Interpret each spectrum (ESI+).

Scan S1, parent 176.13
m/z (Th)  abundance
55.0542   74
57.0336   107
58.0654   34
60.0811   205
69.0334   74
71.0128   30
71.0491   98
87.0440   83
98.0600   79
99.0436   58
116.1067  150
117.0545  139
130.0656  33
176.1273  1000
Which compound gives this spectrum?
Small ions: 117.0545 C5H9O3+, 87.0440 C4H7O2+, 71.0491 C4H7O+, 60.0811 C3H10N+, 58.0654 C3H8N+, 57.0336 C3H5O+, 55.0542 C4H7+. No formula scored well. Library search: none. Eluted at 680 s.

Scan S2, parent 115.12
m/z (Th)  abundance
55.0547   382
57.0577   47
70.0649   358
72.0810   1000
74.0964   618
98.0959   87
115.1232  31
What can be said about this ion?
No formula scored well. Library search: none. Eluted at 680 s.

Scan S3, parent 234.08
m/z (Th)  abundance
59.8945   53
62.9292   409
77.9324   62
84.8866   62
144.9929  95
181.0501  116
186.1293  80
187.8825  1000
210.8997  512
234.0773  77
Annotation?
Reads as inorganic or metal-containing ion. Estimated probability 0.80. Eluted at 680 s.

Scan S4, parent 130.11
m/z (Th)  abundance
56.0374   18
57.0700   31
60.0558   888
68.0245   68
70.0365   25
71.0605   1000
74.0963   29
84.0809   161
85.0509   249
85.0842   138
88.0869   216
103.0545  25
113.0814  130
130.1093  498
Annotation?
Small ions: 88.0869 C3H10N3+, 84.0809 C5H10N+, 71.0605 C3H7N2+. Often a marker: 84.0809 (lysine or pipecolate immonium); isomers are possible. No formula scored well. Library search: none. Eluted at 681 s.

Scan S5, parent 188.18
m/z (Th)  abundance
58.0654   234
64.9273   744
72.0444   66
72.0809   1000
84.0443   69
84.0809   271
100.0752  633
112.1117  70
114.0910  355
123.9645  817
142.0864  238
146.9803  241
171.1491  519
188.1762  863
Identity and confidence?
No formula scored well. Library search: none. Eluted at 682 s.

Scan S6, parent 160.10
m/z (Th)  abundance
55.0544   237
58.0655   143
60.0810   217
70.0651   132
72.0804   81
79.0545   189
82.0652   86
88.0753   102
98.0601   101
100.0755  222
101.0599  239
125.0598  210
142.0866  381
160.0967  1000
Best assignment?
No formula scored well. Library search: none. Eluted at 682 s.

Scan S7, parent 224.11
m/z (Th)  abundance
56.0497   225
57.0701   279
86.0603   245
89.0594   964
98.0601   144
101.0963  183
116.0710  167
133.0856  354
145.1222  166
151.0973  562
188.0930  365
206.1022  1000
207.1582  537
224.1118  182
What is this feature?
Small ions: 98.0601 C5H8NO+, 86.0603 C4H8NO+, 57.0701 C4H9+, 56.0497 C3H6N+. No formula scored well. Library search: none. Eluted at 685 s.

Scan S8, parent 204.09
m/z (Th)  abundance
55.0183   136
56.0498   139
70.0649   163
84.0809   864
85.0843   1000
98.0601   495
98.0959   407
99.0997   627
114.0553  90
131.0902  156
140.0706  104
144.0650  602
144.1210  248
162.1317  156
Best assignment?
Small ions: 98.0601 C5H8NO+, 84.0809 C5H10N+, 70.0649 C4H8N+, 56.0498 C3H6N+, 55.0183 C3H3O+. Often a marker: 84.0809 (lysine or pipecolate immonium), 70.0649 (proline immonium); isomers are possible. No formula scored well. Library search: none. Eluted at 685 s.

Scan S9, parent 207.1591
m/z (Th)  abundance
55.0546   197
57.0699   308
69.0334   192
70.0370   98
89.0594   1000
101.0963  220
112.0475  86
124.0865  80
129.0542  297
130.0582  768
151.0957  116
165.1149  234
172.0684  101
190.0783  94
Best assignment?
Small ions: 124.0865 C6H10N3+, 101.0963 C6H13O+, 89.0594 C4H9O2+, 57.0699 C4H9+. Often a marker: 89.0594 (polyethylene glycol unit); isomers are possible. No formula scored well. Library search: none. Eluted at 686 s.

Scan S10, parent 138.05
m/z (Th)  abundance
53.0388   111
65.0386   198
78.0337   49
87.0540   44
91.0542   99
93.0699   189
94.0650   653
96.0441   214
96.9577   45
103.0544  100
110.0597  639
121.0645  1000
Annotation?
Small ions: 93.0699 C7H9+, 91.0542 C7H7+, 65.0386 C5H5+. No formula scored well. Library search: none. Eluted at 686 s.

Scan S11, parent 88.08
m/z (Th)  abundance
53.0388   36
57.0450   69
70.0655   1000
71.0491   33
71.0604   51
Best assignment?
No formula scored well. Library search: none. Eluted at 686 s.

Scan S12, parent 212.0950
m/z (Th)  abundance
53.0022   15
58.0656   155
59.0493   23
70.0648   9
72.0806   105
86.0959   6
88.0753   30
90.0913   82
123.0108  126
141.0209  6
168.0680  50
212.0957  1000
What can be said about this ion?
Small ions: 90.0913 C4H12NO+, 88.0753 C4H10NO+, 72.0806 C4H10N+, 70.0648 C4H8N+, 59.0493 C3H7O+, 58.0656 C3H8N+. No formula scored well. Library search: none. Eluted at 687 s.

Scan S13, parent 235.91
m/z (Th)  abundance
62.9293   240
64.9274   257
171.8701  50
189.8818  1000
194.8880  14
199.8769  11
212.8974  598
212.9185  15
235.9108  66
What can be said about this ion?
Reads as inorganic or metal-containing ion. Estimated probability 0.80. Eluted at 691 s.

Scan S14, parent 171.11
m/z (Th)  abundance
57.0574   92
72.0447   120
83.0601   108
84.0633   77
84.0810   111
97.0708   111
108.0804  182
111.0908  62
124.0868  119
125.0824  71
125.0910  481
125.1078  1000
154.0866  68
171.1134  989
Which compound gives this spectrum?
Small ions: 125.0824 C5H9N4+, 124.0868 C6H10N3+. No formula scored well. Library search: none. Eluted at 692 s.

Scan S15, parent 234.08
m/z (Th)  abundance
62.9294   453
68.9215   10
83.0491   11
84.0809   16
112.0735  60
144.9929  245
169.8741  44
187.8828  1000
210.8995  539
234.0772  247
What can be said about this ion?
Reads as inorganic or metal-containing ion. Estimated probability 0.80. Eluted at 696 s.

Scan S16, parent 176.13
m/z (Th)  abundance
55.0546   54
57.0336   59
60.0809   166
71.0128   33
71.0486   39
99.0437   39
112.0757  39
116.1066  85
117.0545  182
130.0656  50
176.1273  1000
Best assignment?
Small ions: 117.0545 C5H9O3+, 60.0809 C3H10N+, 57.0336 C3H5O+, 55.0546 C4H7+. No formula scored well. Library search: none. Eluted at 697 s.

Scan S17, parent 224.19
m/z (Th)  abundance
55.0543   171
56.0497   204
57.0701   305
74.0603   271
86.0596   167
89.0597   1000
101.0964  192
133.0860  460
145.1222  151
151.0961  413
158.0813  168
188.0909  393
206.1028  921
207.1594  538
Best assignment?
No formula scored well. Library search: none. Eluted at 698 s.

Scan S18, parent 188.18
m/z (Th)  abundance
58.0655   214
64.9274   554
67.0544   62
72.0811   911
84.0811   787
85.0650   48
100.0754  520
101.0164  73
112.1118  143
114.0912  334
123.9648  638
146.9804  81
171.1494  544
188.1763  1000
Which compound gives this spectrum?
No formula scored well. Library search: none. Eluted at 698 s.

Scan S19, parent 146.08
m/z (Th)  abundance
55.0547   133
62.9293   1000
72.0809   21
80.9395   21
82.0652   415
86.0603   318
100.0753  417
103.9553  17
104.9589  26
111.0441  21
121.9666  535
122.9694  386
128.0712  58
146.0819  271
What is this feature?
Small ions: 100.0753 C5H10NO+, 86.0603 C4H8NO+, 82.0652 C5H8N+, 55.0547 C4H7+. No formula scored well. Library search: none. Eluted at 700 s.

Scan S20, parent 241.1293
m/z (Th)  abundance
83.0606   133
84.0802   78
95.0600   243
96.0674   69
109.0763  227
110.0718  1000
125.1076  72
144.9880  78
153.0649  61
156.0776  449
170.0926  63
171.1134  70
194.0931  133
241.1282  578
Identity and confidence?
Small ions: 170.0926 C7H12N3O2+, 125.1076 C7H13N2+, 110.0718 C5H8N3+, 109.0763 C6H9N2+, 95.0600 C5H7N2+, 83.0606 C4H7N2+. Often a marker: 110.0718 (histidine immonium); isomers are possible. No formula scored well. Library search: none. Eluted at 702 s.

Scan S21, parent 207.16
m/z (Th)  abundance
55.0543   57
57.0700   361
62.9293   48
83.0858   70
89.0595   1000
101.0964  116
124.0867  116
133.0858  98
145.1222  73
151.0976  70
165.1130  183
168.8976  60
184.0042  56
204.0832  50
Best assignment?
Small ions: 165.1130 C8H13N4+, 151.0976 C7H11N4+, 145.1222 C8H17O2+, 133.0858 C6H13O3+, 124.0867 C6H10N3+, 101.0964 C6H13O+, 89.0595 C4H9O2+, 57.0700 C4H9+. Often a marker: 89.0595 (polyethylene glycol unit); isomers are possible. No formula scored well. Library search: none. Eluted at 702 s.

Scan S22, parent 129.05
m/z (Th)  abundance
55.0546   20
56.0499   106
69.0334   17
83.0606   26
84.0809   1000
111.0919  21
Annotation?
Small ions: 56.0499 C3H6N+. No formula scored well. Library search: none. Eluted at 703 s.

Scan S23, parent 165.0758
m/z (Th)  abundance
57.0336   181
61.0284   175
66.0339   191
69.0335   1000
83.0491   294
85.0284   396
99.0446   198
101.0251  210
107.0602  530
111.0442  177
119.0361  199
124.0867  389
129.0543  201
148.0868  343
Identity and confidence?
Small ions: 107.0602 C6H7N2+, 66.0339 C4H4N+, 61.0284 C2H5O2+, 57.0336 C3H5O+. No formula scored well. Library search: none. Eluted at 703 s.

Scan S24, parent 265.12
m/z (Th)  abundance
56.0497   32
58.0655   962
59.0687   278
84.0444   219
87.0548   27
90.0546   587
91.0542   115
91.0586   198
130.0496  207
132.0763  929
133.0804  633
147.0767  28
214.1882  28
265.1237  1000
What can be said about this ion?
Small ions: 130.0496 C5H8NO3+, 91.0542 C7H7+, 90.0546 C3H8NO2+, 84.0444 C4H6NO+, 58.0655 C3H8N+. Often a marker: 84.0444 (glutamate or glutamine fragment); isomers are possible. No formula scored well. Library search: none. Eluted at 705 s.

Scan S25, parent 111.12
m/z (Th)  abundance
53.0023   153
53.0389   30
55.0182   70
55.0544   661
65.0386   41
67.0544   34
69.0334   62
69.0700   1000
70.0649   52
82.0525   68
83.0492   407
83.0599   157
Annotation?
No formula scored well. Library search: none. Eluted at 706 s.

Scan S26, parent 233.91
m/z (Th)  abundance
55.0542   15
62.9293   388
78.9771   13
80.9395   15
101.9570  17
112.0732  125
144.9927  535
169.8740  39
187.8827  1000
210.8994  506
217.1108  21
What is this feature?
Reads as inorganic or metal-containing ion. Estimated probability 0.80. Eluted at 707 s.

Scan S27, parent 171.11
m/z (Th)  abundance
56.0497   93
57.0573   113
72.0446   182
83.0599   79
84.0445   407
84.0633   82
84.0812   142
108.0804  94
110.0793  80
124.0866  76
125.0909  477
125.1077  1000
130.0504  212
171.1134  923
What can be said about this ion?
Small ions: 124.0866 C6H10N3+. No formula scored well. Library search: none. Eluted at 709 s.

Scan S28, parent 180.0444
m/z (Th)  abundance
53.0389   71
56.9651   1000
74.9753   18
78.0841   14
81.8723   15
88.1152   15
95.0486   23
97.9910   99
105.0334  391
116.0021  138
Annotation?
Likely calcium adduct ion: CaC6H10N3O+. Estimated probability 0.90. Eluted at 709 s.

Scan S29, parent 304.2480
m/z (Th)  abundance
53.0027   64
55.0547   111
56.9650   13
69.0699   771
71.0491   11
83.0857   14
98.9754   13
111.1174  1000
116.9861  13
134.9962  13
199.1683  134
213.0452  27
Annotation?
Small ions: 69.0699 C5H9+, 55.0547 C4H7+. No formula scored well. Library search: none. Eluted at 710 s.

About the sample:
Source: Homo sapiens
Mass spectrometer: Q Exactive
Material: urine
Extract: chloroform/methanol/water (1:3:1)
Clinical group: resistant hypertension patients
Method: pHILIC, Q Exactive, positive mode MS/MS
Smoking: ExSmoker
Project: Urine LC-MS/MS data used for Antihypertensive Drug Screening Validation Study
